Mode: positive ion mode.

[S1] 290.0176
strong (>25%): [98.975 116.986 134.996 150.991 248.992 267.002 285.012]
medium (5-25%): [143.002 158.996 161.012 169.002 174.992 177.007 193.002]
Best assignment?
Reads as metal adduct ion. RT 10.2 min.

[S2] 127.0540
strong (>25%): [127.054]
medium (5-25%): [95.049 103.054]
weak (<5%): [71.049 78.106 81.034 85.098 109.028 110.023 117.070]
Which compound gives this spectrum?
Best ion formula, uncertain: C10H7+. This scan alone may not settle the call. RT 10.3 min.

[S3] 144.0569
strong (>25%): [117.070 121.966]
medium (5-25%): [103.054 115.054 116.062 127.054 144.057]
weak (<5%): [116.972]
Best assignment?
By mass alone: 127.054 C10H7+, 115.054 C9H7+, 103.054 C8H7+. No formula scored well. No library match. RT 10.3 min.

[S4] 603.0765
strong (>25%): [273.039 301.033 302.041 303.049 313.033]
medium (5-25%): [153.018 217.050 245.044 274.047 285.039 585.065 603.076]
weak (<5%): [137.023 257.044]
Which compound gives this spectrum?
Tentatively O=C1c2c(O)cc(O)cc2OC2(c3ccc(O)c(O)c3)Oc3ccc(-c4oc5cc(O)cc(O)c5c(=O)c4O)cc3OC12O or a related isomer (C30H18O14, [M+H]+). Class: Flavonoids. RT 10.4 min.
Candidates for C30H18O14 [M+H]+, with the chance of each: O=C1c2c(O)cc(O)cc2OC2(c3ccc(O)c(O)c3)Oc3ccc(-c4oc5cc(O)cc(O)c5c(=O)c4O)cc3OC12O (0.32); O=C1c2c(O)cc(O)cc2OC2(c3ccc(O)c(O)c3)Oc3cc(-c4oc5cc(O)cc(O)c5c(=O)c4O)ccc3OC12O (0.22); something else (0.46)
Peak assignments: 603.076 = C30H19O14+ precursor; 585.065 = C30H17O13+ (H2O lost); 313.033 = C16H9O7+; 303.049 = C15H11O7+; 302.041 = C15H10O7+•; 301.033 = C15H9O7+; 285.039 = C15H9O6+; 273.039 = C14H9O6+; 257.044 = C14H9O5+; 245.044 = C13H9O5+; 217.050 = C12H9O4+; 153.018 = C7H5O4+; 137.023 = C7H5O3+

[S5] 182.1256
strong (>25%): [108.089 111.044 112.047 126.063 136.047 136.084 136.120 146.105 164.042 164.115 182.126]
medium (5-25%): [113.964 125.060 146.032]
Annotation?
Composition C11H17O2+; not identified further. The selected precursor is its M+1 isotope peak. RT 10.5 min.

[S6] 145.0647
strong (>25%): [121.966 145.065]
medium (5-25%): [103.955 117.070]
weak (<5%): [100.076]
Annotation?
Composition C10H9O+; not identified further. Much of the strong signal is not assigned to this ion. RT 10.6 min.

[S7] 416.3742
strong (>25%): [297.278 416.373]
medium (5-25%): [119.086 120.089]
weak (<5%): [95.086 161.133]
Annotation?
Ranked ion formulas (unconfirmed): C24H50NO4+, score 0.63. Assuming C24H50NO4+: peaks explained: 297.278 C19H37O2+, 119.086 C9H11+. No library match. RT 10.9 min.

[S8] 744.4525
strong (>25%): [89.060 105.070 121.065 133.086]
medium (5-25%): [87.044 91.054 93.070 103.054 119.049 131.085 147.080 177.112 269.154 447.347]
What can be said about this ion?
C38H66NO13+; most likely C38H62O13 as [M+NH4]+. No structure assigned. RT 11.2 min.
Peak assignments: 447.347 = C28H47O4+; 269.154 = C18H21O2+; 177.112 = C8H17O4+; 147.080 = C10H11O+; 133.086 = C6H13O3+; 131.085 = C10H11+; 121.065 = C8H9O+; 119.049 = C8H7O+; 105.070 = C8H9+; 103.054 = C8H7+; 93.070 = C7H9+; 91.054 = C7H7+; 89.060 = C4H9O2+; 87.044 = C4H7O2+

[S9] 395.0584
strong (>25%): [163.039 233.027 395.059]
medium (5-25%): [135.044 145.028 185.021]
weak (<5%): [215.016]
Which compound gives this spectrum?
[M+Na]+ of C15H16O11; best candidate, uncertain: 2-O-caffeoylglucaric acid, O=C(C=Cc1ccc(O)c(O)c1)OC(C(=O)O)C(O)C(O)C(O)C(=O)O. Class: Organooxygen compounds. RT 11.2 min.
Candidates for C15H16O11 [M+Na]+, with the chance of each: 2-O-caffeoylglucaric acid, O=C(C=Cc1ccc(O)c(O)c1)OC(C(=O)O)C(O)C(O)C(O)C(=O)O (0.60); O=C(C=Cc1ccc(O)c(O)c1)OC(=O)C(O)C(O)C(O)C(O)C(=O)O (0.04); something else (0.36)
Peak assignments: 395.059 = C15H16NaO11+ precursor; 233.027 = C6H10NaO8+; 215.016 = C6H8NaO7+; 185.021 = C9H6NaO3+; 163.039 = C9H7O3+; 145.028 = C9H5O2+; 135.044 = C8H7O2+

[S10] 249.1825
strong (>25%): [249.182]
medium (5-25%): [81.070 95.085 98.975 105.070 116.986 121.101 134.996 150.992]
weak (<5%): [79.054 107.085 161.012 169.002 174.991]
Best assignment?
By mass alone: 95.085 C7H11+, 81.070 C6H9+. No formula scored well. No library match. RT 11.5 min.

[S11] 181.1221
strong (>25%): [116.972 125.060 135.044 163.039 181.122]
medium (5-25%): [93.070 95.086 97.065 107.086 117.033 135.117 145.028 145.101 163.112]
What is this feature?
Composition C11H17O2+; not identified further. RT 11.9 min.

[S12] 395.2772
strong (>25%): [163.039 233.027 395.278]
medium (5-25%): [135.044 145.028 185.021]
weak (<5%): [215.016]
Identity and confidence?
Best ion formula, uncertain: C21H40NaO5+. This ion alone may not settle the call. RT 12.2 min.

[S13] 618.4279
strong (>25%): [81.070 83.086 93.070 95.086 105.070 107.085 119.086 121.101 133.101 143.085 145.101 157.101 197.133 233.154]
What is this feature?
By mass alone: 157.101 C12H13+, 145.101 C11H13+, 143.085 C11H11+, 133.101 C10H13+, 121.101 C9H13+, 119.086 C9H11+, 107.085 C8H11+, 105.070 C8H9+, 95.086 C7H11+, 93.070 C7H9+, 83.086 C6H11+, 81.070 C6H9+. Ranked ion formulas (unconfirmed): C36H61NO5P+, score 0.28. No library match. RT 12.6 min.

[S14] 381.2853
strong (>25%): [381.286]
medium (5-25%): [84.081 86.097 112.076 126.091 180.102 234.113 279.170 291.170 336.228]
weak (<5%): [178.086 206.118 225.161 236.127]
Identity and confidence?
Mass differences fit C2H7N to 336.228. By mass alone: 126.091 C7H12NO+, 112.076 C6H10NO+, 86.097 C5H12N+, 84.081 C5H10N+. Commonly read as 86.097 (leucine or isoleucine immonium), 84.081 (lysine or pipecolate immonium), though other structures fit. Ranked ion formulas (unconfirmed): C20H37N4O3+, score 0.23. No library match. RT 12.7 min.

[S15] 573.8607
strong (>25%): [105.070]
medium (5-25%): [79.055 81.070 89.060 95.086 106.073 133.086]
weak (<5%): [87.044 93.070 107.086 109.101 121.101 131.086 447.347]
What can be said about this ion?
By mass alone: 133.086 C6H13O3+, 105.070 C8H9+, 95.086 C7H11+, 89.060 C4H9O2+, 81.070 C6H9+, 79.055 C6H7+. No formula scored well. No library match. RT 13.0 min.

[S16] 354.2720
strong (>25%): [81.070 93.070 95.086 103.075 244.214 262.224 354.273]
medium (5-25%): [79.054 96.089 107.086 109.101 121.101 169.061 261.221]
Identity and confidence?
By mass alone: 121.101 C9H13+, 109.101 C8H13+, 107.086 C8H11+, 103.075 C5H11O2+, 95.086 C7H11+, 93.070 C7H9+, 81.070 C6H9+, 79.054 C6H7+. No formula scored well. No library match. RT 13.1 min.

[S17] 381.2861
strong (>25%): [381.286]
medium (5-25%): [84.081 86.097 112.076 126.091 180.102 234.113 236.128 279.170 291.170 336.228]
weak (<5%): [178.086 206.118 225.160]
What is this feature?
Mass differences fit C2H7N to 336.228. By mass alone: 126.091 C7H12NO+, 112.076 C6H10NO+, 86.097 C5H12N+, 84.081 C5H10N+. Commonly read as 86.097 (leucine or isoleucine immonium), 84.081 (lysine or pipecolate immonium), though other structures fit. Ranked ion formulas (unconfirmed): C20H37N4O3+, score 0.14. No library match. RT 13.3 min.

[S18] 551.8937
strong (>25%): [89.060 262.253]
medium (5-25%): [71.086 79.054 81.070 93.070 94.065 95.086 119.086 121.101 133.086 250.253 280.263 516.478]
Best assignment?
By mass alone: 133.086 C6H13O3+, 121.101 C9H13+, 119.086 C9H11+, 95.086 C7H11+, 94.065 C6H8N+, 93.070 C7H9+, 89.060 C4H9O2+, 81.070 C6H9+, 79.054 C6H7+, 71.086 C5H11+. Commonly read as 89.060 (polyethylene glycol unit), though other structures fit. No formula scored well. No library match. RT 13.4 min.

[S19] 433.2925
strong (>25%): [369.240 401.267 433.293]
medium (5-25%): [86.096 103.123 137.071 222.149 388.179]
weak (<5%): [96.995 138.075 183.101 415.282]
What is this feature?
Mass differences fit CH4O to 401.267. Ranked ion formulas (unconfirmed): C22H37N6O3+, score 0.64. The first would be C22H36N6O3 as [M+H]+. Assuming C22H37N6O3+: peaks explained: 401.267 C21H33N6O2+, 369.240 C20H29N6O+, 222.149 C13H20NO2+, 137.071 C7H9N2O+, 103.123 C5H15N2+, 86.096 C5H12N+. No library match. RT 13.5 min.

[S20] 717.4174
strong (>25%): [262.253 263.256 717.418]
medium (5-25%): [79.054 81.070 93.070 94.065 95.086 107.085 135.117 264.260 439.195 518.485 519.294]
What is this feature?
C38H62NaO11+; most likely C38H62O11 as [M+Na]+. No structure assigned. This scan alone may not settle the call. RT 13.5 min.
Peak assignments: 717.418 = C38H62NaO11+ precursor; 135.117 = C10H15+; 107.085 = C8H11+; 95.086 = C7H11+; 93.070 = C7H9+; 81.070 = C6H9+; 79.054 = C6H7+

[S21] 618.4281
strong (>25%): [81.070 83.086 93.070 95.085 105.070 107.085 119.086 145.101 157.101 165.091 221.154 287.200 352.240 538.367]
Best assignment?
By mass alone: 157.101 C12H13+, 145.101 C11H13+, 119.086 C9H11+, 107.085 C8H11+, 105.070 C8H9+, 95.085 C7H11+, 93.070 C7H9+, 83.086 C6H11+, 81.070 C6H9+. No formula scored well. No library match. RT 13.6 min.

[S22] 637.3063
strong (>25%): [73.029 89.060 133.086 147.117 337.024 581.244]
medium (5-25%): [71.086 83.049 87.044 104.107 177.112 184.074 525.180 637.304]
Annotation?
Mass differences fit C4H8 to 581.244. By mass alone: 147.117 C11H15+, 133.086 C6H13O3+, 104.107 C5H14NO+, 89.060 C4H9O2+, 87.044 C4H7O2+, 83.049 C5H7O+, 73.029 C3H5O2+, 71.086 C5H11+. Commonly read as 133.086 (polyethylene glycol unit), 89.060 (polyethylene glycol unit), though other structures fit. No formula scored well. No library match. RT 13.6 min.

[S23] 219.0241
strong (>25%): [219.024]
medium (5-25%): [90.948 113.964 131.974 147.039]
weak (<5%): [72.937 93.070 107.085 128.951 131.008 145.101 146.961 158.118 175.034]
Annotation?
Likely iron adduct ion: FeC6H15N2OS+. RT 13.7 min.

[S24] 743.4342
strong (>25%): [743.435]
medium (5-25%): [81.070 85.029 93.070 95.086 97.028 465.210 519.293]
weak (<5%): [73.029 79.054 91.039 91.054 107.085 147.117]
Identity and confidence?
C40H64NaO11+; most likely C40H64O11 as [M+Na]+. No structure assigned. RT 13.8 min.
Peak assignments: 743.435 = C40H64NaO11+ precursor; 519.293 = C27H44NaO8+; 465.210 = C22H34NaO9+; 147.117 = C11H15+; 107.085 = C8H11+; 97.028 = C5H5O2+; 95.086 = C7H11+; 93.070 = C7H9+; 91.054 = C7H7+; 91.039 = C3H7O3+; 85.029 = C4H5O2+; 81.070 = C6H9+; 79.054 = C6H7+; 73.029 = C3H5O2+

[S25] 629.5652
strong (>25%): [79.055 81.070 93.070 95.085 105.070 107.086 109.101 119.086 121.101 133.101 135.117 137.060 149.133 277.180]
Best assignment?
By mass alone: 149.133 C11H17+, 135.117 C10H15+, 133.101 C10H13+, 121.101 C9H13+, 119.086 C9H11+, 109.101 C8H13+, 107.086 C8H11+, 105.070 C8H9+, 95.085 C7H11+, 93.070 C7H9+, 81.070 C6H9+, 79.055 C6H7+. No formula scored well. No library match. RT 14.3 min.

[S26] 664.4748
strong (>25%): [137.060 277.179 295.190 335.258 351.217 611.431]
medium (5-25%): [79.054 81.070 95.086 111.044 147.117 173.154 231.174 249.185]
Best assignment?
C38H66NO8+; most likely C38H62O8 as [M+NH4]+. No structure assigned. RT 14.3 min.
Peak assignments: 611.431 = C38H59O6+ (2 H2O + NH3 lost); 351.217 = C20H31O5+; 335.258 = C21H35O3+; 295.190 = C17H27O4+; 277.179 = C17H25O3+; 249.185 = C16H25O2+; 231.174 = C16H23O+; 173.154 = C10H21O2+; 147.117 = C11H15+; 137.060 = C8H9O2+; 111.044 = C6H7O2+; 95.086 = C7H11+; 81.070 = C6H9+; 79.054 = C6H7+

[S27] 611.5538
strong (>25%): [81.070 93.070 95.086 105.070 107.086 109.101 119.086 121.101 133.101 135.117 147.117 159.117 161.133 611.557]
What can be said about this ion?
Ranked ion formulas (unconfirmed): C45H71+, score 0.60. Assuming C45H71+: fragment formulas: 161.133 C12H17+, 159.117 C12H15+, 147.117 C11H15+, 135.117 C10H15+, 133.101 C10H13+, 121.101 C9H13+, 119.086 C9H11+, 109.101 C8H13+, 107.086 C8H11+, 105.070 C8H9+, 95.086 C7H11+, 93.070 C7H9+, 81.070 C6H9+. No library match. RT 14.4 min.

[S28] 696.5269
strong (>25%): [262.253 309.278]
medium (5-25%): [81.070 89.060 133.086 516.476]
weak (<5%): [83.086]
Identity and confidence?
Best ion formula, uncertain: C36H74NO11+. This scan alone may not settle the call. RT 14.5 min.
Peak assignments: 516.476 = C34H62NO2+; 309.278 = C20H37O2+; 262.253 = C18H32N+; 133.086 = C6H13O3+; 89.060 = C4H9O2+; 83.086 = C6H11+; 81.070 = C6H9+

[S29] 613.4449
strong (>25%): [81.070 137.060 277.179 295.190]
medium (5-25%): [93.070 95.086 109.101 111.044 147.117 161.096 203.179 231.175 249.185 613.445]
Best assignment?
Best ion formula, uncertain: C38H61O6+. RT 14.6 min.
Peak assignments: 613.445 = C38H61O6+ precursor; 295.190 = C17H27O4+; 277.179 = C17H25O3+; 249.185 = C16H25O2+; 231.175 = C16H23O+; 203.179 = C15H23+; 161.096 = C11H13O+; 147.117 = C11H15+; 137.060 = C8H9O2+; 111.044 = C6H7O2+; 109.101 = C8H13+; 95.086 = C7H11+; 93.070 = C7H9+; 81.070 = C6H9+

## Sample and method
Source: Solanum lycopersicum
Acquired on: Q Exactive
Method: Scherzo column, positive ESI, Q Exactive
Extract: methanol-water (1:1)
Material: Stem
Study: Tomato Endophyte Positive Mode
Tags: Tomato, Endophyte
